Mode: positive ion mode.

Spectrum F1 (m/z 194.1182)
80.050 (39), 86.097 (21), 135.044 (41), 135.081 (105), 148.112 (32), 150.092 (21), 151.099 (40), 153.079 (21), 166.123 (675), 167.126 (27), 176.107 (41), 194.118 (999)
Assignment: Likely formula C11H15NO2 ([M+H]+, ion C11H16NO2+). Retention 2.3 min.
Assigned peaks: m/z 80.050 C5H6N+; m/z 135.044 C8H7O2+; m/z 135.081 C9H11O+; m/z 148.112 C10H14N+; m/z 166.123 C10H16NO+; m/z 176.107 C11H14NO+; m/z 194.118 precursor

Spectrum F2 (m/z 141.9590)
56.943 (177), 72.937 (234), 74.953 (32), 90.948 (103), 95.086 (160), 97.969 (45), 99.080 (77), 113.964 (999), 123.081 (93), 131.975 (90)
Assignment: Probably not a sample metabolite as such: iron adduct ion, FeC3H4NO2+. Retention 2.3 min.

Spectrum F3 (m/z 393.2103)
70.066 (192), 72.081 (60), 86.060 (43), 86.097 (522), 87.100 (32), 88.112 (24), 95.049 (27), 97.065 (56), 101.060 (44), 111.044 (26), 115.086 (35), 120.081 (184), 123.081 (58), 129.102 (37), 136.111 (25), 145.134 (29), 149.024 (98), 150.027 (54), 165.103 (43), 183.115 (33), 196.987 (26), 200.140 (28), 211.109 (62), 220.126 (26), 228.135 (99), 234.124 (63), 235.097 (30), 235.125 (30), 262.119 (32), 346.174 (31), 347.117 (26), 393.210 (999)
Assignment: Low-mass fragments fit 165.103 C9H13N2O+, 145.134 C7H17N2O+, 129.102 C6H13N2O+, 120.081 C8H10N+, 115.086 C5H11N2O+, 101.060 C5H9O2+, 97.065 C6H9O+, 95.049 C6H7O+, 86.097 C5H12N+, 86.060 C4H8NO+, 72.081 C4H10N+, 70.066 C4H8N+. Possible markers: 120.081 (phenylalanine immonium), 86.097 (leucine or isoleucine immonium), 70.066 (proline immonium). Ranked ion formulas (unconfirmed): C14H29N6O7+, score 0.15. Retention 2.4 min.

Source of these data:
Sample origin: Homo sapiens
Instrument: Q Exactive
Study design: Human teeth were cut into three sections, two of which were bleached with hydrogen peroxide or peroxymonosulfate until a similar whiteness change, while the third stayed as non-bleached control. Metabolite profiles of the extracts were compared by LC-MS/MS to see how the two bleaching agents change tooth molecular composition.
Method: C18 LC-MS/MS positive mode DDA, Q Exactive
Treatment: peroxymonosulfate bleaching
Material: tooth crown (enamel and dentin)
Title: phase 3 300 human teeth samples
